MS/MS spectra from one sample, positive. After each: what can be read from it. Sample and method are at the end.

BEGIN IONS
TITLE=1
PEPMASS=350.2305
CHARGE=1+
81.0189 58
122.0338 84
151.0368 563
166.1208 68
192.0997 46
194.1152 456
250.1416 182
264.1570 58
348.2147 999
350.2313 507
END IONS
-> Tentative composition C18H33NNaO4+. Eluted at 9.3 min.
Assigned peaks: 81.0189: CH5O4+ | 151.0368: C6H8NaO3+ (C12H25NO lost) | 166.1208: C8H17NNaO+ (C10H16O3 lost) | 192.0997: C9H15NNaO2+ (C9H18O2 lost) | 194.1152: C9H17NNaO2+ (C9H16O2 lost) | 250.1416: C12H21NNaO3+ (C6H12O lost) | 264.1570: C13H23NNaO3+ (C5H10O lost) | 350.2313: precursor

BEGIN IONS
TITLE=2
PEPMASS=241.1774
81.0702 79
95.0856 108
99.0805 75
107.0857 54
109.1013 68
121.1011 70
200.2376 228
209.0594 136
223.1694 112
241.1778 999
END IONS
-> No annotation. Eluted at 9.5 min.

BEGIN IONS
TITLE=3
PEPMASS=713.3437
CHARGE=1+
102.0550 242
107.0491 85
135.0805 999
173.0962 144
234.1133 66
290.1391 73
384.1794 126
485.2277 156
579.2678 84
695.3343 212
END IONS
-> Losses from the precursor: H2O to 695.3343. By mass alone: 135.0805 C9H11O+, 107.0491 C7H7O+, 102.0550 C4H8NO2+. Eluted at 9.6 min.

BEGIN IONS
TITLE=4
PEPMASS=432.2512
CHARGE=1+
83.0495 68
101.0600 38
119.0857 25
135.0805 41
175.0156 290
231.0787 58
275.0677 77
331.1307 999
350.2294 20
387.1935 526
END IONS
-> Tentative composition C21H39NO6P+. Another ion of the same compound would help confirm this. Eluted at 9.6 min.
Assigned peaks: 83.0495: C5H7O+ | 135.0805: C9H11O+ | 175.0156: C6H8O4P+ | 231.0787: C10H16O4P+ | 275.0677: C11H16O6P+ (C10H23N lost) | 331.1307: C15H24O6P+ (C6H15N lost) | 387.1935: C19H32O6P+ (C2H7N lost)

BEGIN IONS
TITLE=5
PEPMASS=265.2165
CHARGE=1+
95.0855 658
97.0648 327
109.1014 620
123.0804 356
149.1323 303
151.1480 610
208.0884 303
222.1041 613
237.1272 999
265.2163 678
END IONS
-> Composition C17H29O2+; not identified further. Eluted at 9.7 min.
Assigned peaks: 95.0855: C7H11+ (C10H18O2 lost) | 97.0648: C6H9O+ (C11H20O lost) | 109.1014: C8H13+ (C9H16O2 lost) | 123.0804: C8H11O+ (C9H18O lost) | 149.1323: C11H17+ (C6H12O2 lost) | 151.1480: C11H19+ (C6H10O2 lost) | 265.2163: precursor

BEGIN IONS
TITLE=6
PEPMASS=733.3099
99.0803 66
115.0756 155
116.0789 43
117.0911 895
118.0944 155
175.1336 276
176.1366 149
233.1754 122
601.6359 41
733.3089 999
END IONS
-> Likely formula C41H46N2O9 ([M+Na]+, ion C41H46N2NaO9+). Another ion of the same compound would help confirm this. Eluted at 9.8 min.
Assigned peaks: 99.0803: C6H11O+ | 115.0756: C6H11O2+ | 117.0911: C6H13O2+ | 175.1336: C9H19O3+ | 233.1754: C12H25O4+ | 733.3089: precursor

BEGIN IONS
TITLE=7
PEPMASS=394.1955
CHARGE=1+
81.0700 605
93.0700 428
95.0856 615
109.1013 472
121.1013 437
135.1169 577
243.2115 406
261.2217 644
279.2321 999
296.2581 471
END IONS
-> By mass alone: 135.1169 C10H15+, 121.1013 C9H13+, 109.1013 C8H13+, 95.0856 C7H11+, 93.0700 C7H9+, 81.0700 C6H9+. Eluted at 9.9 min.

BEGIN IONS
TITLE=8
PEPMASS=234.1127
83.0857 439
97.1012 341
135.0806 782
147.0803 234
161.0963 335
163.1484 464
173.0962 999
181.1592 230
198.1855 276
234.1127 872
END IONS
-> Tentative composition C13H16NO3+. Eluted at 9.9 min.
Assigned peaks: 83.0857: C6H11+ (C7H5NO3 lost) | 97.1012: C7H13+ (C6H3NO3 lost) | 135.0806: C9H11O+ (C4H5NO2 lost) | 147.0803: C10H11O+ (C3H5NO2 lost) | 161.0963: C11H13O+ (C2H3NO2 lost) | 173.0962: C12H13O+ (CH3NO2 lost) | 234.1127: precursor

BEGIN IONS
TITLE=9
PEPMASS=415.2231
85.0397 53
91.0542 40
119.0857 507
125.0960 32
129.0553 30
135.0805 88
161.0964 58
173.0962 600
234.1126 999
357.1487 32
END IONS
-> Tentative composition C23H31N2O5+. This spectrum alone may not be enough to confirm it. Eluted at 9.9 min.
Assigned peaks: 85.0397: C3H5N2O+ | 91.0542: C7H7+ | 119.0857: C9H11+ | 135.0805: C9H11O+ | 161.0964: C11H13O+ | 173.0962: C12H13O+ | 234.1126: C13H16NO3+ (C10H15NO2 lost)

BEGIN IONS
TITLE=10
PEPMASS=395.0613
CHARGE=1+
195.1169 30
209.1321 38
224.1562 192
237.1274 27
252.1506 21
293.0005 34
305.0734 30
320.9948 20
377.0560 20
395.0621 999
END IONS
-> Unknown. Eluted at 10.1 min.

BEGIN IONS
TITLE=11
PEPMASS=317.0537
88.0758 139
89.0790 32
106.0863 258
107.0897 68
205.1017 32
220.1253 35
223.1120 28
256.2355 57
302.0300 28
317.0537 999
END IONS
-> By mass alone: 106.0863 C4H12NO2+, 88.0758 C4H10NO+. Formula candidates: C11H14N2O7P+ 0.15; C12H14ClN2O6+ 0.09. Eluted at 10.4 min.

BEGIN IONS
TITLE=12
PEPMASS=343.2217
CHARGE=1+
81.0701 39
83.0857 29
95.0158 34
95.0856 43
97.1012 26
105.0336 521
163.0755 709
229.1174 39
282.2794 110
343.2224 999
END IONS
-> By mass alone: 95.0856 C7H11+, 81.0701 C6H9+. Eluted at 10.4 min.

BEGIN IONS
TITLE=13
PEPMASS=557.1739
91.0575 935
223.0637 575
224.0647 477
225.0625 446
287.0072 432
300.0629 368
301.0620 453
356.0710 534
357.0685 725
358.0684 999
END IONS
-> No annotation. Eluted at 11.2 min.

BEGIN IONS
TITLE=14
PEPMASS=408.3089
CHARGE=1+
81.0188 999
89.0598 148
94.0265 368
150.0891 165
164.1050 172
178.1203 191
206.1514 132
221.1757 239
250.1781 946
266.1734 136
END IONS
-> By mass alone: 89.0598 C4H9O2+. Eluted at 11.5 min.

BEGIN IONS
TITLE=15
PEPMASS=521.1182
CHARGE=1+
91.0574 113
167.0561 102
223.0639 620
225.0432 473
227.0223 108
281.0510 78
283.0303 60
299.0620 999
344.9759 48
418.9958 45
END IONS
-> Likely siloxane background ion. Eluted at 11.8 min.

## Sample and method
Mass spectrometer: Q Exactive
Run type: blank
Project: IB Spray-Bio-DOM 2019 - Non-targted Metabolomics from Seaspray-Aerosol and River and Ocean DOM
